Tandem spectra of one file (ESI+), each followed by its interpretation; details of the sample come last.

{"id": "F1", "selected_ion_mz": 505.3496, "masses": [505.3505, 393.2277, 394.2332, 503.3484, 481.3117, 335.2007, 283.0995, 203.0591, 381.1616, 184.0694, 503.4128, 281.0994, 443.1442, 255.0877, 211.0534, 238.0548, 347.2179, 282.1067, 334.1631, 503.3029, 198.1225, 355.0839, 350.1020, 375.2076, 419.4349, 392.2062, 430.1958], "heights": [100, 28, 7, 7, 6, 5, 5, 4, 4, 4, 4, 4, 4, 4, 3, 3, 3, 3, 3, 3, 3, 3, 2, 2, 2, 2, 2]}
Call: Ion formula probably C28H50NaO6+. A better scan would help confirm this. It comes off at 9.0 min.

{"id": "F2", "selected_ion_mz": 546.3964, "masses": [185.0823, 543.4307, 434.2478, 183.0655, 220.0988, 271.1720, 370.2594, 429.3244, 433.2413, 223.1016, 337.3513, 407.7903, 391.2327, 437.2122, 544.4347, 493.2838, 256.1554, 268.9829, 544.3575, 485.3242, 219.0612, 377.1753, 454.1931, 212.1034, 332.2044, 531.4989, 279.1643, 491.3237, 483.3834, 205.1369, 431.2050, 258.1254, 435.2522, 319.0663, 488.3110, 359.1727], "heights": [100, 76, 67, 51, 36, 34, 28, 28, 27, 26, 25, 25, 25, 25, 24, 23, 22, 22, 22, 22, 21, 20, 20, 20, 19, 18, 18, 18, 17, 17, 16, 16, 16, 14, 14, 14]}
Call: Ion formula probably C29H56NO8+. Another ion of the same compound would help confirm this. It comes off at 9.0 min.

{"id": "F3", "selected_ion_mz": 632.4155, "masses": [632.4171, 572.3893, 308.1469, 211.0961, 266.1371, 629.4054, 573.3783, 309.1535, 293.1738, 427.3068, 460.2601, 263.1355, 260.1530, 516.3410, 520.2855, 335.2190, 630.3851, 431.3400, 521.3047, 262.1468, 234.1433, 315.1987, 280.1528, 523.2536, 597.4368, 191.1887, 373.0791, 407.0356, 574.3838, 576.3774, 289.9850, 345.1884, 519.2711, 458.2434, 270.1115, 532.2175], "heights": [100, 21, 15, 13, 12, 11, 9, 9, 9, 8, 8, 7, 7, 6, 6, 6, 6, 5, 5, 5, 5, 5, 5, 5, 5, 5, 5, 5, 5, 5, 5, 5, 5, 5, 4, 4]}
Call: Ion formula probably C36H58NO8+. A better scan would help confirm this. It comes off at 9.0 min.

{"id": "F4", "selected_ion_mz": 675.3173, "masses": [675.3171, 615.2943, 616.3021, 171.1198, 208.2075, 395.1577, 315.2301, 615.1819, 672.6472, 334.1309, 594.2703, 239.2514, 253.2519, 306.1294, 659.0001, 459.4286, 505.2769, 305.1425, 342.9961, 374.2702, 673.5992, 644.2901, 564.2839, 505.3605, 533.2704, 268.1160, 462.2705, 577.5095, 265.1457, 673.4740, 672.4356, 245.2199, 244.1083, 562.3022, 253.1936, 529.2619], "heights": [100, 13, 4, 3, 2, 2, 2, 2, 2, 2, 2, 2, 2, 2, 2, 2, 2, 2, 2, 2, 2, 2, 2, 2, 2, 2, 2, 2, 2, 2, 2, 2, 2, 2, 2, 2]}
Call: Ion formula probably C40H43N4O6+. A better scan would help confirm this. It comes off at 9.0 min.

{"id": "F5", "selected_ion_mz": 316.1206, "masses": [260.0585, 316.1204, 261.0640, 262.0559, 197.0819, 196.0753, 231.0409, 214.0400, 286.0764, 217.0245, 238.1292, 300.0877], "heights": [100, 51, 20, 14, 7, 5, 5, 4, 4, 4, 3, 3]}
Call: Tentatively Bumetrizole, Cc1cc(-n2nc3ccc(Cl)cc3n2)c(O)c(C(C)(C)C)c1 (C17H18ClN3O, [M+H]+). A better scan would help confirm this. (p = 0.58). It comes off at 9.0 min.
Chance of each structure for C17H18ClN3O [M+H]+: 0.58 Bumetrizole, Cc1cc(-n2nc3ccc(Cl)cc3n2)c(O)c(C(C)(C)C)c1; 0.42 other
Annotated peaks: 196.0753 C13H10NO+; 260.0585 C13H11ClN3O+ (C4H8 lost); 316.1204 precursor

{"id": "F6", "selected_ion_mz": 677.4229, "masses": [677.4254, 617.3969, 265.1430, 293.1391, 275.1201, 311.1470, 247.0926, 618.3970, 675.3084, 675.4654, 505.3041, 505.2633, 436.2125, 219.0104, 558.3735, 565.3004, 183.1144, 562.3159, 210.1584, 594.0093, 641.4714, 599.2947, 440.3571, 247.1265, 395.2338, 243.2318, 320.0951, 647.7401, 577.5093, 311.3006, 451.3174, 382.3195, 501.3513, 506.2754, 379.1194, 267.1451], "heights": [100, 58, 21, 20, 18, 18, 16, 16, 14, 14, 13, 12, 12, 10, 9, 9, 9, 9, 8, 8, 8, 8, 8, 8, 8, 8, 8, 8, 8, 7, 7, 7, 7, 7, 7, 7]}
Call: Ion formula probably C36H62NaO10+. A better scan would help confirm this. It comes off at 9.0 min.

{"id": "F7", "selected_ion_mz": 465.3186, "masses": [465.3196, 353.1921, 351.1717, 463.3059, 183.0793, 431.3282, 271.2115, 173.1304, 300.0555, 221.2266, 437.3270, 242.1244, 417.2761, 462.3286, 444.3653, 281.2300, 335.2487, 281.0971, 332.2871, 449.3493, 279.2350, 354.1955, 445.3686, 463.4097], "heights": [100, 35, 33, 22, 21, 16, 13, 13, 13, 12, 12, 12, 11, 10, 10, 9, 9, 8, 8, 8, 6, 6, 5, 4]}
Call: Ion formula probably C25H46NaO6+. A better scan would help confirm this. It comes off at 9.0 min.

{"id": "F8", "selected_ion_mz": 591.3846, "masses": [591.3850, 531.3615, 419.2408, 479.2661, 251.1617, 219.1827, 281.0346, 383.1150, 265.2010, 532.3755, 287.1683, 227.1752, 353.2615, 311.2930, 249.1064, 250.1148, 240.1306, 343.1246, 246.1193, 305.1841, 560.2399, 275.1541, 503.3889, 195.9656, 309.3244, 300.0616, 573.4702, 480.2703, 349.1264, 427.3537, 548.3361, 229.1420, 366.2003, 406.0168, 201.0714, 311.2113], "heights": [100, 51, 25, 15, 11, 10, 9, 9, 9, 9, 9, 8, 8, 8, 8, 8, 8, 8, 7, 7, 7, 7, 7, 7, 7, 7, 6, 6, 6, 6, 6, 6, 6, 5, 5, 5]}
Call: Ion formula probably C32H56NaO8+. A better scan would help confirm this. It comes off at 9.0 min.

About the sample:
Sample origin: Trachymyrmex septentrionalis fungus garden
Mass spectrometer: maXis
Material: fungus garden
Method: C18 reversed phase, ESI, maXis Q-TOF
Extract: dichloromethane/methanol
Study: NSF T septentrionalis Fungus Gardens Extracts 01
